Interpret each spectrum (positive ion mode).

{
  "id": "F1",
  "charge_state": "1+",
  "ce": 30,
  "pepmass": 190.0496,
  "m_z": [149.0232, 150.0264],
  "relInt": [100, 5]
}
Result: Ion formula probably C10H8NO3+. (p = 0.57). Retention 511 s.
Assigned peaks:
  149.0232: C8H5O3+ loss of C2H3N

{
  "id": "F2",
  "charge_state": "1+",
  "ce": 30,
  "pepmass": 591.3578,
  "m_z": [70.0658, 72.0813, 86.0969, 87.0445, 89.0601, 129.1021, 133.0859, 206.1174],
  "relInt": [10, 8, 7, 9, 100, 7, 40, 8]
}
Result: Tentatively HO-PEG13-OH, OCCOCCOCCOCCOCCOCCOCCOCCOCCOCCOCCOCCOCCO or a related isomer (C26H54O14, [M+H]+). (p = 0.57). Retention 511 s.
Assigned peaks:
  87.0445: C4H7O2+
  89.0601: C4H9O2+
  133.0859: C6H13O3+
Structure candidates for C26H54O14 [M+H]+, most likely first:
  HO-PEG13-OH, OCCOCCOCCOCCOCCOCCOCCOCCOCCOCCOCCOCCOCCO: 0.35
  something else: 0.65

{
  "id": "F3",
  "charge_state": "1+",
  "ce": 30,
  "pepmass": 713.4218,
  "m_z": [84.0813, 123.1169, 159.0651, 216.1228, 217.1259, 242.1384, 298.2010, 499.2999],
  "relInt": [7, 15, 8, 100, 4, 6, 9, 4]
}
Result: Ion formula probably C36H61N2O12+. (p = 0.67). Retention 512 s.
Assigned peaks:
  84.0813: C5H10N+
  123.1169: C9H15+
  159.0651: C7H11O4+
  216.1228: C10H18NO4+
  242.1384: C12H20NO4+
  298.2010: C16H28NO4+

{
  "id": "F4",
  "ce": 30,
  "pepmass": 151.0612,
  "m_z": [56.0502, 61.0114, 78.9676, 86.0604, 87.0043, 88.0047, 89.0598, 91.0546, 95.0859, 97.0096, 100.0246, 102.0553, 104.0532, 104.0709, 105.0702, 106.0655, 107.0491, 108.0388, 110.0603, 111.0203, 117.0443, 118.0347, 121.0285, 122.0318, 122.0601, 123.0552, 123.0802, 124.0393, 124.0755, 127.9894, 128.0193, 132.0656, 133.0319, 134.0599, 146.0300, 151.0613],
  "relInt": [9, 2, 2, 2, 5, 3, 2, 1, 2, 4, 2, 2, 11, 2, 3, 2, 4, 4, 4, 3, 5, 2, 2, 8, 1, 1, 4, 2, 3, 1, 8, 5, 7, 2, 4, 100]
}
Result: Ion formula probably C5H12NO2S+. The selected precursor is its M+1 isotope peak. The spectrum may be mixed. Retention 512 s.

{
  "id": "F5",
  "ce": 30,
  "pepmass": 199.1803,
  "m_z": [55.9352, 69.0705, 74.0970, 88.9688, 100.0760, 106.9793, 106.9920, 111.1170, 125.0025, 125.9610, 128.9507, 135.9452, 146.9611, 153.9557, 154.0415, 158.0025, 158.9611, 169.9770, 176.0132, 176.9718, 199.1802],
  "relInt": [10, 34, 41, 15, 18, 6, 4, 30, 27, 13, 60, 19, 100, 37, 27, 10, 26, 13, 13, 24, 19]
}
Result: Ion formula probably C11H23N2O+. A better scan would help confirm this. Much of the strong signal is not assigned to this ion. The spectrum may be mixed. Retention 512 s.

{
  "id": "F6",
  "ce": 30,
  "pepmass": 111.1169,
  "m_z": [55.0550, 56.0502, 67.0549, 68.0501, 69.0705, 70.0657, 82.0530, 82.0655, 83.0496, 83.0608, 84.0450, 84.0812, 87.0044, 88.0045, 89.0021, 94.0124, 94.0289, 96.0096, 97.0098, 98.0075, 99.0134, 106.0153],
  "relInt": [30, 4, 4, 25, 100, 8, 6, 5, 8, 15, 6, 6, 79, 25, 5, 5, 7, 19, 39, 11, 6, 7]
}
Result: Ion formula probably C8H15+. The spectrum may be mixed. Retention 512 s.

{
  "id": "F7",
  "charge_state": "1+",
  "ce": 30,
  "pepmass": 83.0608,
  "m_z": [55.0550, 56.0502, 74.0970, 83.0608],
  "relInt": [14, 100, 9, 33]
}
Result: Mass differences fit HCN to 56.0502. Formula: undetermined. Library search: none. Retention 513 s.

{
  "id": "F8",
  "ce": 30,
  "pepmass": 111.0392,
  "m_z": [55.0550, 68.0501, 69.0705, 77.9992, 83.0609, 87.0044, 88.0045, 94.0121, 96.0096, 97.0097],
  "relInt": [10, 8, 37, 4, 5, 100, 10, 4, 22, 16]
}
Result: Formula: undetermined. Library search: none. The spectrum may be mixed. Retention 513 s.

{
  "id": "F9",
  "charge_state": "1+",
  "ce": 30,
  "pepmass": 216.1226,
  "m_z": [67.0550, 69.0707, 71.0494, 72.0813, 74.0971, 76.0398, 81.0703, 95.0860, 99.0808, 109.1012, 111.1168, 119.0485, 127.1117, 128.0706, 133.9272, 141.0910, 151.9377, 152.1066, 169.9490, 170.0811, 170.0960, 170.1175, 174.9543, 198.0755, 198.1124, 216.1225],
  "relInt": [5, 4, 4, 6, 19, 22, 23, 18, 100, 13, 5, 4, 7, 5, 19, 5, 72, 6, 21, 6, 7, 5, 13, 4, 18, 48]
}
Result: A weak lead: FA 8:1;O amide of glycine, C10H17NO4, [M+H]+. (p = 0.51) The spectrum may be mixed. Retention 513 s.
Assigned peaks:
  67.0550: C5H7+ loss of C5H11NO4
  69.0707: C5H9+ loss of C5H9NO4
  71.0494: C4H7O+ loss of C6H11NO3
  72.0813: C4H10N+ loss of C6H8O4
  74.0971: C4H12N+ loss of C6H6O4
  76.0398: C2H6NO2+ loss of C8H12O2
  81.0703: C6H9+ loss of C4H9NO4
  95.0860: C7H11+ loss of C3H7NO4
  99.0808: C6H11O+ loss of C4H7NO3
  109.1012: C8H13+ loss of C2H5NO4
  111.1168: C8H15+ loss of C2H3NO4
  119.0485: C8H7O+ loss of C2H11NO3
  127.1117: C8H15O+ loss of C2H3NO3
  128.0706: C6H10NO2+ loss of C4H8O2
  141.0910: C8H13O2+ loss of C2H5NO2
  152.1066: C9H14NO+ loss of CH2O2 + H2O
  170.0811: C8H12NO3+ loss of C2H6O
  170.1175: C9H16NO2+ loss of CH2O2
  198.1124: C10H16NO3+ loss of H2O
  216.1225: C10H18NO4+ precursor

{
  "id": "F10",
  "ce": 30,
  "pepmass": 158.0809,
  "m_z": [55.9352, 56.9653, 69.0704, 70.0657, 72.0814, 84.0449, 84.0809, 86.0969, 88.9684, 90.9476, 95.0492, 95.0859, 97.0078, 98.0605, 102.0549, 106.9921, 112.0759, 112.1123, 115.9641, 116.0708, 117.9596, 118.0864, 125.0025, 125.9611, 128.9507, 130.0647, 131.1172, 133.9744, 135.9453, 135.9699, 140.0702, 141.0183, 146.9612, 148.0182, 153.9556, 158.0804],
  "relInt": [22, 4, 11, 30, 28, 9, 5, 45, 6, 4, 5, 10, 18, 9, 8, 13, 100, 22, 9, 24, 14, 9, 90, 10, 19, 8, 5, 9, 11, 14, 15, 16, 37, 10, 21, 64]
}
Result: Ion C7H12NO3+, likely [M+H]+ of C7H11NO3; structure open. The spectrum may be mixed. Retention 513 s.

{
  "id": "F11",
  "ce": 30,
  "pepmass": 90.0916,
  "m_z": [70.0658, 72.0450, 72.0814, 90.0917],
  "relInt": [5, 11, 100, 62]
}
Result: Likely Dimethylethanolamine, CN(C)CCO (C4H11NO, [M+H]+). Class: Organonitrogen compounds. (p = 0.76) The spectrum may be mixed. Retention 513 s.
Assigned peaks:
  72.0814: C4H10N+ loss of H2O
  90.0917: C4H12NO+ precursor
Structure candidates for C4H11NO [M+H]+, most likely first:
  Dimethylethanolamine, CN(C)CCO: 0.76
  something else: 0.24

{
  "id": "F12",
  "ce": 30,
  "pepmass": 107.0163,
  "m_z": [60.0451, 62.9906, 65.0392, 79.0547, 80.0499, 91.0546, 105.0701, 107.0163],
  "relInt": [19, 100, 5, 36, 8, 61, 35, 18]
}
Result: Formula: undetermined. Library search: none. The spectrum may be mixed. Retention 514 s.

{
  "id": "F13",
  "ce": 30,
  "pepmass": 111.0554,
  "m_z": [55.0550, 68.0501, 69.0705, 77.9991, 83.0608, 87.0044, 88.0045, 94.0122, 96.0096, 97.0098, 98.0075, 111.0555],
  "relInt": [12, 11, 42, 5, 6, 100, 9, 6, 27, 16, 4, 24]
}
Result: Ion formula probably C5H7N2O+. The call may need more than this one scan. Much of the strong signal is not assigned to this ion. The spectrum may be mixed. Retention 514 s.

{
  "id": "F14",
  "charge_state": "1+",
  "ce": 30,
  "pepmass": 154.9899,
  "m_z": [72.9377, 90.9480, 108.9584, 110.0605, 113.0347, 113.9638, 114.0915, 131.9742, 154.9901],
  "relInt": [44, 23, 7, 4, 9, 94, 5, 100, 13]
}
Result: Likely inorganic or metal-containing ion. (p = 0.80). Retention 514 s.

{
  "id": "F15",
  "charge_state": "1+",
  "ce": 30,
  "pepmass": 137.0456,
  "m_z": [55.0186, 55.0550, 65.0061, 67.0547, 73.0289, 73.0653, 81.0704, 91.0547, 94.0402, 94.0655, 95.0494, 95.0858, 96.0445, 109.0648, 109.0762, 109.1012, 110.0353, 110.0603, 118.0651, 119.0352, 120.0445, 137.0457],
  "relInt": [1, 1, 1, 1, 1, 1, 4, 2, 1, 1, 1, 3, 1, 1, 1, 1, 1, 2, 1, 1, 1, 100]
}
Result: Composition C5H5N4O+; not identified further. Retention 514 s.

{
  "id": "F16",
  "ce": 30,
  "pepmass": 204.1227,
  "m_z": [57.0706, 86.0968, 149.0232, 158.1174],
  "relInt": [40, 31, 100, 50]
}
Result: Composition C9H18NO4+; not identified further. Class: Carboxylic acids and derivatives. (p = 1.00). Retention 515 s.
Assigned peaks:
  57.0706: C4H9+ loss of C5H9NO4
  86.0968: C5H12N+ loss of C4H6O4
  158.1174: C8H16NO2+ loss of CH2O2

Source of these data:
Organism or sample type: Mus musculus
Acquired on: Thermo Q Exactive Orbitrap
Treatment: unilateral ischemia-reperfusion (UIR)
Material: kidney
Strain: C57BL/6
Time: day 21 after surgery
Method: positive mode
Sample: chromatography: Reversed phase; ACQUITY UPLC® HSS T3 column
Title: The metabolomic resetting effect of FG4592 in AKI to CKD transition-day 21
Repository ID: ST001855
